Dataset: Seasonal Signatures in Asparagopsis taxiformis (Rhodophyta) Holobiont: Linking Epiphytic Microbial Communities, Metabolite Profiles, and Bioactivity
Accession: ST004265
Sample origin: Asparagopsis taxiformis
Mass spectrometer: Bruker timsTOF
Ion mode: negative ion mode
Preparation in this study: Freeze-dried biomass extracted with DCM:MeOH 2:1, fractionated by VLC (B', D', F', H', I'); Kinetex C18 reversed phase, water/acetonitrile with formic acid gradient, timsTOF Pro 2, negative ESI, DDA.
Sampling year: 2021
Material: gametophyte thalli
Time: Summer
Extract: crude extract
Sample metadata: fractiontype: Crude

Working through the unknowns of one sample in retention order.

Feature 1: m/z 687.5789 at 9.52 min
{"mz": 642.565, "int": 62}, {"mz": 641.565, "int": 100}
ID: Ion formula probably C40H79O8-. A better scan would help confirm this.

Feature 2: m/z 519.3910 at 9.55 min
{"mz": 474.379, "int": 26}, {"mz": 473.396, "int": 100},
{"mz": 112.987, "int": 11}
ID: Ion formula probably C28H55O8-. A better scan would help confirm this. Some main peaks are unassigned, so the spectrum may be mixed.

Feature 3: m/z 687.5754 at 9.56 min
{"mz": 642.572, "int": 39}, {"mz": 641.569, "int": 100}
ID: Likely inorganic or metal-containing ion. (p = 0.80)

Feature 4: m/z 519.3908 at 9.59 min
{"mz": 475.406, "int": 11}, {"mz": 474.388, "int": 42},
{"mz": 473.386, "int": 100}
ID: Ion formula probably C28H55O8-. (p = 0.90).
Assigned peaks: 473.386: C27H53O6- loss of CH2O2

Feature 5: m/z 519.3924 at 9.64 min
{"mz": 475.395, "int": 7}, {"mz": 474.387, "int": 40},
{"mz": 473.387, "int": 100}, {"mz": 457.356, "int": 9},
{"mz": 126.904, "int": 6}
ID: Composition C28H55O8-; not identified further. A better scan would help confirm this.

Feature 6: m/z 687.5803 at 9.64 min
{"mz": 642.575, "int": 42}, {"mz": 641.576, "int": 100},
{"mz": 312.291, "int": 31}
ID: Likely inorganic or metal-containing ion. (p = 0.80)

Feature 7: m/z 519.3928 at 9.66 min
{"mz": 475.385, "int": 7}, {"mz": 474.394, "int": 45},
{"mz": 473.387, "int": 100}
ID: Ion formula probably C28H55O8-.

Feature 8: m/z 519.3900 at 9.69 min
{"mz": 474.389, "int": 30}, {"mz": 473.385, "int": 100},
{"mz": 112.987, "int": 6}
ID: Composition C28H55O8-; not identified further. (p = 0.96).
Assigned peaks: 473.385: C27H53O6- loss of CH2O2

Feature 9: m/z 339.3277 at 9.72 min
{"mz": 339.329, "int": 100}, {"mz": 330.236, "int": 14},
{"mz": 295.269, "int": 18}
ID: Composition C22H43O2-; not identified further. A better scan would help confirm this.

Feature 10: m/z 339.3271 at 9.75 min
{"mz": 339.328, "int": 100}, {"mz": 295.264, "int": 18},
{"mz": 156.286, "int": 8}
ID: C22H43O2-; most likely C22H44O2 as [M-H]-. No structure assigned. A better scan would help confirm this. (p = 0.78).
Candidates for C22H44O2 [M-H]-, with the chance of each: 0.39 behenic-acid, CCCCCCCCCCCCCCCCCCCCCC(=O)O; 0.61 other
Assigned peaks: 339.328: C22H43O2- precursor; 295.264: C19H35O2- loss of C3H8

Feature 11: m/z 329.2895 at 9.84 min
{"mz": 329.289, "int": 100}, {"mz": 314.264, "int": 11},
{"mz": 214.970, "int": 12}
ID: Ion formula probably C20H41OS-. A better scan would help confirm this.

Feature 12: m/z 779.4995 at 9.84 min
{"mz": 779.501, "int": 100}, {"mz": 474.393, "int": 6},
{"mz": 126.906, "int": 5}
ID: Probably SQDG 31:0, C40H76O12S, as [M-H]-. A better scan would help confirm this. (p = 0.76)

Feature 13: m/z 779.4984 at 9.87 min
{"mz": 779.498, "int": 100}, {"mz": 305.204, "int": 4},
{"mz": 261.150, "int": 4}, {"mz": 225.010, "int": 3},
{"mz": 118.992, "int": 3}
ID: Ion formula probably C40H75O12S-. A better scan would help confirm this.

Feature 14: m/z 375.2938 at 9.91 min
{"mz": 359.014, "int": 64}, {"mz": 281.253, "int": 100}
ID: Ion formula probably C21H43O3S-. This ion alone may not settle the call.

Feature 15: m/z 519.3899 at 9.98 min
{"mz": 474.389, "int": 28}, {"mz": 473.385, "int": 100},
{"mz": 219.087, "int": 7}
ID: Ion formula probably C28H55O8-. (p = 0.65).
Assigned peaks: 473.385: C27H53O6- loss of CH2O2; 219.087: C9H15O6-

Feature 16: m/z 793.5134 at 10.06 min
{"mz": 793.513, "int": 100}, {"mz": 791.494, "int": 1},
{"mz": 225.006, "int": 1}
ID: Composition C41H77O12S-; not identified further. A better scan would help confirm this.

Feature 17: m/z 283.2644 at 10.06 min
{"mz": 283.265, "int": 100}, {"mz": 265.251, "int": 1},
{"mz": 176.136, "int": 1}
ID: Composition C18H35O2-; not identified further. A better scan would help confirm this.

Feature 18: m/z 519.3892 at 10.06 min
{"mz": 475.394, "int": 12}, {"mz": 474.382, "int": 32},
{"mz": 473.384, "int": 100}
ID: Composition C28H55O8-; not identified further. A better scan would help confirm this. (p = 0.95).
Assigned peaks: 473.384: C27H53O6- loss of CH2O2

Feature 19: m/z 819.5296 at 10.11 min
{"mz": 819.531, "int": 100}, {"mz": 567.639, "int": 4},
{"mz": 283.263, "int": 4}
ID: Ion formula probably C43H79O12S-. A better scan would help confirm this.

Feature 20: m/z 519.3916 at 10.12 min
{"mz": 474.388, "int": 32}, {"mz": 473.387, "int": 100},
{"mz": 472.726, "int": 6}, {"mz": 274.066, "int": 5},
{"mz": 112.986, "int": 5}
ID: Composition C28H55O8-; not identified further. A better scan would help confirm this. (p = 0.95).
Assigned peaks: 473.387: C27H53O6- loss of CH2O2

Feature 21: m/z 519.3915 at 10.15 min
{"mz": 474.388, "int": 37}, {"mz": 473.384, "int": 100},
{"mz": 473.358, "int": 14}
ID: Ion formula probably C28H55O8-. (p = 0.72).
Assigned peaks: 473.384: C27H53O6- loss of CH2O2

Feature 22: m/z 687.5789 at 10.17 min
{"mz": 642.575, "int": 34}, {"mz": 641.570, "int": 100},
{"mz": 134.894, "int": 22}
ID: Likely inorganic or metal-containing ion. (p = 0.80)

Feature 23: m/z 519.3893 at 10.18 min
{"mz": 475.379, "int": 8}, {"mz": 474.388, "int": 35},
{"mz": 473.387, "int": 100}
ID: Ion formula probably C28H55O8-. (p = 0.72).
Assigned peaks: 473.387: C27H53O6- loss of CH2O2

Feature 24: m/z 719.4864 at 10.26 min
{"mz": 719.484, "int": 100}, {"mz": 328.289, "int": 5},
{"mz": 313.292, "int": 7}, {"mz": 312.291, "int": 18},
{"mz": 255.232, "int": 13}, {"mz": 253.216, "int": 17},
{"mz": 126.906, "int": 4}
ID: Ion formula probably C38H72O10P-.

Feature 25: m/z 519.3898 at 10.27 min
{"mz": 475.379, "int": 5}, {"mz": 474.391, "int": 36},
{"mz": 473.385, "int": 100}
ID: Ion formula probably C28H55O8-. (p = 0.72).
Assigned peaks: 473.385: C27H53O6- loss of CH2O2

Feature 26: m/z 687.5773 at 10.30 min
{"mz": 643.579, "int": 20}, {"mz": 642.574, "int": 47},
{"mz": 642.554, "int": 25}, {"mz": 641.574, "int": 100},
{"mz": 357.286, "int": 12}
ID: Likely inorganic or metal-containing ion. (p = 0.80)

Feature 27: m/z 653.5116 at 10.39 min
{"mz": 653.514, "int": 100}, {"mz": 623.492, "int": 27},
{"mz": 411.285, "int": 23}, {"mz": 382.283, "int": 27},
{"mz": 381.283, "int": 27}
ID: C37H69N2O7-; most likely C37H70N2O7 as [M-H]-. No structure assigned. The spectrum may be mixed.

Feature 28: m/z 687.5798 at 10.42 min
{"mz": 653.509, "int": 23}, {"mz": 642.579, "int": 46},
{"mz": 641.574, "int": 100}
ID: Likely inorganic or metal-containing ion. (p = 0.80)

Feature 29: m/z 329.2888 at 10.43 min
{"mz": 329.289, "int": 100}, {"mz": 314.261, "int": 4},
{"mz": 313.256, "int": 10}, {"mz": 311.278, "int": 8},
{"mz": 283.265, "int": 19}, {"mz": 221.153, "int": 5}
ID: Ion formula probably C20H41OS-. A better scan would help confirm this.
